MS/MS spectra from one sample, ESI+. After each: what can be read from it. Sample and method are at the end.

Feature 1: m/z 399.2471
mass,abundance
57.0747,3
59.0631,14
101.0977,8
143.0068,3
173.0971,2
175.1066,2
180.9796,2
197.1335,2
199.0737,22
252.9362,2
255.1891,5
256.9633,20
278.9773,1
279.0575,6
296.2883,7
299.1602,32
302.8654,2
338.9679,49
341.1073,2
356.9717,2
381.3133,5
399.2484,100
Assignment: Ion formula probably C18H40O7P+. RT = 184 s

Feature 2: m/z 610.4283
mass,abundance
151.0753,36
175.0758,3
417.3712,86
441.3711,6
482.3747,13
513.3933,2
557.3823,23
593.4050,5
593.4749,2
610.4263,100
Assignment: Ranked ion formulas (unconfirmed): C34H60NO8+, score 0.68. Under C34H60NO8+: fragment formulas: 593.4050 C34H57O8+, 557.3823 C34H53O6+, 441.3711 C30H49O2+, 417.3712 C28H49O2+, 151.0753 C9H11O2+. RT = 185 s

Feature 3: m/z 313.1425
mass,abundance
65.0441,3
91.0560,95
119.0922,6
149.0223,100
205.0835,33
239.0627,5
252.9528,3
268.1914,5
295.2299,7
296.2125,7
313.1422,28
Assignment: Composition C19H21O4+; not identified further. This scan alone may not settle the call. RT = 186 s

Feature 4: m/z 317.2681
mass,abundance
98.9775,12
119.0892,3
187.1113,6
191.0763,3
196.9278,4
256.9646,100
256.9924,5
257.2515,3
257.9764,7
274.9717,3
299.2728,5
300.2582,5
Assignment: Composition C18H37O4+; not identified further. This scan alone may not settle the call. Some main peaks are unassigned, so the spectrum may be mixed. RT = 186 s

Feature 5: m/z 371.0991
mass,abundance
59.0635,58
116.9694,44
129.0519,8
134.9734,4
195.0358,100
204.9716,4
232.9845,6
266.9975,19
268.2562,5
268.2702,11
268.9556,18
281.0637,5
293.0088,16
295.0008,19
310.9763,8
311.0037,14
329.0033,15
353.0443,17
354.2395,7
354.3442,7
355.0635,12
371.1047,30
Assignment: Likely siloxane background ion. This scan alone may not settle the call. RT = 186 s

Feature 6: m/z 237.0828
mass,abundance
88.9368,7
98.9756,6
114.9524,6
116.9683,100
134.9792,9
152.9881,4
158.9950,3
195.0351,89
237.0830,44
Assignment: Likely calcium adduct ion: CaC8H21O3S+. RT = 188 s

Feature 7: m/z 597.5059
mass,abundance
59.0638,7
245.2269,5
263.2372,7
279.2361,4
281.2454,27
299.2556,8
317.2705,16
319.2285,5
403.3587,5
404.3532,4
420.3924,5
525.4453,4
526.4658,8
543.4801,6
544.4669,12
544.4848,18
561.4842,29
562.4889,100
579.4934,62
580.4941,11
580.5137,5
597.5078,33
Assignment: Ion formula probably C36H69O6+. RT = 190 s

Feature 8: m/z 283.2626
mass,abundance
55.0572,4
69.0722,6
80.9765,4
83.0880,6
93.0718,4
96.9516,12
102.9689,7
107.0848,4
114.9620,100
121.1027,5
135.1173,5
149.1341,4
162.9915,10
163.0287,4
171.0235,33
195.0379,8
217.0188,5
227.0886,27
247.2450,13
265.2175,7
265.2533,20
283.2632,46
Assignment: Composition C18H35O2+; not identified further. Some main peaks are unassigned, so the spectrum may be mixed. RT = 191 s

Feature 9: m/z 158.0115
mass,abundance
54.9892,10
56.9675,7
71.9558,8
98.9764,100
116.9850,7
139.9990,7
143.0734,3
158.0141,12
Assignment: Likely inorganic or metal-containing ion. RT = 193 s

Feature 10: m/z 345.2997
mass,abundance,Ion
57.0715,4,
71.0876,4,
81.0723,2,
85.1027,3,
95.0876,6,
97.1014,3,
109.1013,3,
123.1165,3,
137.1333,2,
235.2386,3,
253.2521,27,C17H33O+ loss of C3H8O3
262.9800,3,
271.2610,7,
283.2626,8,C18H35O2+ loss of C2H6O2
327.2890,100,C20H39O3+ loss of H2O
328.0811,11,
345.2979,25,precursor
Assignment: A weak lead: MG 17:0, C20H40O4, [M+H]+. RT = 194 s

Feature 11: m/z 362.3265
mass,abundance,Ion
57.0726,4,
71.0872,5,
81.0712,3,
85.1025,3,
95.0872,4,
109.1025,3,
123.1174,3,
253.2527,26,C17H33O+
271.2629,6,C17H35O2+ loss of C3H9NO2
283.2632,8,C18H35O2+ loss of C2H9NO2
327.2888,100,C20H39O3+ loss of H2O + NH3
345.2994,52,C20H41O4+ loss of NH3
362.3264,7,precursor
Assignment: Likely the lipid MG 17:0 (C20H40O4, [M+NH4]+). RT = 194 s

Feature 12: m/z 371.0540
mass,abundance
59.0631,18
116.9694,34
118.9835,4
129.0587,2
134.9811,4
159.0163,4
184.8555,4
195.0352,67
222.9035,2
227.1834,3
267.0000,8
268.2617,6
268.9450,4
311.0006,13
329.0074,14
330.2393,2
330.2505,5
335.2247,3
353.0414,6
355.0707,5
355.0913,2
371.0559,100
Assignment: Likely metal adduct ion. RT = 195 s

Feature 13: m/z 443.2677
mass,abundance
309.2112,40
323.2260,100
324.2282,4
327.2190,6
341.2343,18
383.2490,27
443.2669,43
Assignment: Precursor loses C2H4O2 to 383.2490. Ranked ion formulas (unconfirmed): C29H35N2O2+, score 0.41; C21H39N4O4S+, score 0.10. RT = 196 s

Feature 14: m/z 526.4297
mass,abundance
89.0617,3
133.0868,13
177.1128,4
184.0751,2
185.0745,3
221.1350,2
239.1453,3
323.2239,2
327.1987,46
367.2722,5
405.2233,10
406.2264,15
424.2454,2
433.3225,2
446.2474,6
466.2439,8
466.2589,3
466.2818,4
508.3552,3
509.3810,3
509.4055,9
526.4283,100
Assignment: Ion formula probably C27H60NO8+. RT = 196 s

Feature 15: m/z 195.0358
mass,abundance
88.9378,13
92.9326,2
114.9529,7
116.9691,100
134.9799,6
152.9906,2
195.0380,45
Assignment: Likely inorganic or metal-containing ion. RT = 198 s

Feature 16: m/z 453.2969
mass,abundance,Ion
57.0709,2,
85.1009,2,
107.9700,3,
123.1148,6,
165.0300,3,
217.0204,11,
217.1043,2,
239.1493,4,
240.1628,3,
259.0627,33,
327.2900,100,C20H39O3+
435.2872,47,C22H44O6P+ loss of H2O
435.3107,6,
436.3752,4,
Assignment: C22H46O7P+; most likely C22H45O7P as [M+H]+. No structure assigned. RT = 199 s.
Candidates for C22H45O7P [M+H]+, with the chance of each: CCCCCCCCCCCCCCCCC(=O)OCC(O)COP(=O)(OC)OC (in silico) 16% | not listed 84%

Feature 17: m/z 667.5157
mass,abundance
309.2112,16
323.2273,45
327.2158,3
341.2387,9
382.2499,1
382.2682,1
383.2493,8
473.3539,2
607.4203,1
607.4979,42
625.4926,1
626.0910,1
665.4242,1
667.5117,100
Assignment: Precursor loses C2H4O2 to 607.4979. Ranked ion formulas (unconfirmed): C38H72N2O5P+, score 0.09. RT = 200 s

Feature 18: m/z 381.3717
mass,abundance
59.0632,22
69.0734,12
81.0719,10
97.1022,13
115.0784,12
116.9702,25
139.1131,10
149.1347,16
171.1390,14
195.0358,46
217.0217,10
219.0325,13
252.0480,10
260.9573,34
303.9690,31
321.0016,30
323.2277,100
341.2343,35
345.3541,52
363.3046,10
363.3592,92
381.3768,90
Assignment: Ion formula probably C25H49O2+. RT = 202 s

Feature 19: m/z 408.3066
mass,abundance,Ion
59.0634,6,
81.0194,12,CH5O4+
94.0293,8,
122.0594,5,
149.0232,34,C8H5O3+
150.0871,5,
164.1051,7,
167.0333,8,C8H7O4+
178.1223,13,C11H16NO+
192.1374,5,C12H18NO+
195.1221,12,
206.1495,8,
220.1647,14,
221.1747,90,C11H25O4+
236.1588,5,
248.1619,6,
250.1766,100,
266.1746,28,C15H24NO3+
294.1617,10,
362.3012,22,
391.2848,19,C24H39O4+ loss of NH3
408.3125,71,precursor
Assignment: Ion formula probably C24H42NO4+. This scan alone may not settle the call. RT = 204 s

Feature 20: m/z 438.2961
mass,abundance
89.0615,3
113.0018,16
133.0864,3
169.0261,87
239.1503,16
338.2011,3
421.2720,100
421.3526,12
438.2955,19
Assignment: Precursor loses NH3 to 421.2720. Ranked ion formulas (unconfirmed): C21H45NO6P+, score 0.68. Under C21H45NO6P+: main product ions: 421.2720 C21H42O6P+, 169.0261 C4H10O5P+. RT = 204 s

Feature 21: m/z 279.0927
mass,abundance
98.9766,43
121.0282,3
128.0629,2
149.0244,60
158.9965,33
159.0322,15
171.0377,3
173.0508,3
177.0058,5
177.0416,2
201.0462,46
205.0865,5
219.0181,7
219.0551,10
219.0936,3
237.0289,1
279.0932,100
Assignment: Composition C18H16OP+; not identified further. Some main peaks are unassigned, so the spectrum may be mixed. RT = 206 s

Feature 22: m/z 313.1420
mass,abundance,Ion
59.0634,4,
65.0420,2,
91.0555,84,C7H7+
118.0872,3,
119.0939,6,
149.0223,100,C8H5O3+
205.0853,18,C12H13O3+
205.1112,2,
271.9478,4,
296.1886,3,
Assignment: [M+H]+ of C19H20O4; probably Benzyl butyl phthalate, CCCCOC(=O)c1ccccc1C(=O)OCc1ccccc1 or a near isomer. RT = 206 s.
Candidates for C19H20O4 [M+H]+, with the chance of each: Benzyl butyl phthalate, CCCCOC(=O)c1ccccc1C(=O)OCc1ccccc1 46% | not listed 54%

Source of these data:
Sample origin: Homo sapiens
Sample: method: positive mode QTOF; clinical group: healthy control; material: fasted plasma
Dataset: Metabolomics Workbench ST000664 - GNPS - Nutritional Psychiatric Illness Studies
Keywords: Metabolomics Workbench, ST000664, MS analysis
